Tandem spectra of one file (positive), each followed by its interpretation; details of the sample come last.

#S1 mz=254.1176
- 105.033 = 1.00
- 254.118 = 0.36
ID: Ion formula probably C16H16NO2+. This scan alone may not settle the call. Estimated probability 0.82. Observed at 315 s.
Peak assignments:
  m/z 254.118 C16H16NO2+ precursor
  m/z 105.033 C7H5O+

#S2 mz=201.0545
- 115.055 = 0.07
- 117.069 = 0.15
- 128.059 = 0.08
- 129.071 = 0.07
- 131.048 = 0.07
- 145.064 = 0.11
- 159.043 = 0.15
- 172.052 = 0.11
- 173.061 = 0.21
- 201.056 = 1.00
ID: Ion formula probably C12H9O3+. May be an in-source fragment. Observed at 326 s.

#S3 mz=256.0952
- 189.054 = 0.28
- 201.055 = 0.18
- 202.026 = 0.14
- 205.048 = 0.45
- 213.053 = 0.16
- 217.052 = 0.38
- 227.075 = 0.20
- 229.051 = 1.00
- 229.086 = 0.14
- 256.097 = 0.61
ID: No annotation. Observed at 323 s.

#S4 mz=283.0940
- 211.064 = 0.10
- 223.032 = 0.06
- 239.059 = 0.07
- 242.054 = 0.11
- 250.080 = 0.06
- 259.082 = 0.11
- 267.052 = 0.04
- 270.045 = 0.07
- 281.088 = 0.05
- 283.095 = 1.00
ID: The ion is C15H16NaO4+. This scan alone may not settle the call. Observed at 318 s.

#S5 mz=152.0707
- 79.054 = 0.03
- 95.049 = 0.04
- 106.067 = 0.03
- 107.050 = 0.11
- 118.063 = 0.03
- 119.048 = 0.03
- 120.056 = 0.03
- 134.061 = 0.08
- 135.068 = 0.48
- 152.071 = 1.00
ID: Likely formula C8H9NO2 ([M+H]+, ion C8H10NO2+). This scan alone may not settle the call. Estimated probability 0.88. Observed at 330 s.
Peak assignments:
  m/z 152.071 C8H10NO2+ precursor
  m/z 135.068 C8H9NO+•
  m/z 134.061 C8H8NO+
  m/z 95.049 C6H7O+
  m/z 79.054 C6H7+
Structure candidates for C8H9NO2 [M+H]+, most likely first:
  CC1=C(C)C(=NO)C=CC1=O, p=14%
  CC1=CC(=NO)C(C)=CC1=O, p=11%
  none of these, p=75%

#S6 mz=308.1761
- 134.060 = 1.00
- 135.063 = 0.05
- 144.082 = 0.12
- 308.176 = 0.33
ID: Likely Evodiamide, CNc1ccccc1C(=O)N(C)CCc1c[nH]c2ccccc12 (C19H21N3O, [M+H]+). Estimated probability 0.74. Observed at 312 s.
Peak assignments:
  m/z 308.176 C19H22N3O+ precursor
  m/z 144.082 C10H10N+
  m/z 134.060 C8H8NO+
Structure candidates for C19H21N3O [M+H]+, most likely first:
  Evodiamide, CNc1ccccc1C(=O)N(C)CCc1c[nH]c2ccccc12, p=74%
  none of these, p=26%

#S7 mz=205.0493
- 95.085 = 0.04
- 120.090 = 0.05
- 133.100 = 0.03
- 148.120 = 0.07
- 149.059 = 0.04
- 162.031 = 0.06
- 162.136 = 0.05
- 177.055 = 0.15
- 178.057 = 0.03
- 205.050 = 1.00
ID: Likely formula C11H8O4 ([M+H]+, ion C11H9O4+). Observed at 317 s.

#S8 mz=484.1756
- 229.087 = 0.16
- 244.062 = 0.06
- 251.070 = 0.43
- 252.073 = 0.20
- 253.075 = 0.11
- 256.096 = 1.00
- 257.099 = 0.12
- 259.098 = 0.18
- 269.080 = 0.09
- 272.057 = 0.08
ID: Ranked ion formulas (unconfirmed): C21H30N3O8S+ (score 0.18, explains 91%). Observed at 323 s.

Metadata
Species: Citrus sinensis
MS platform: maXis 4G
Preparation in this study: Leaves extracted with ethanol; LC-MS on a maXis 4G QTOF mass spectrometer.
Extract: ethanol
Material: leaf
Method: maXis 4G LC-MS
Dataset: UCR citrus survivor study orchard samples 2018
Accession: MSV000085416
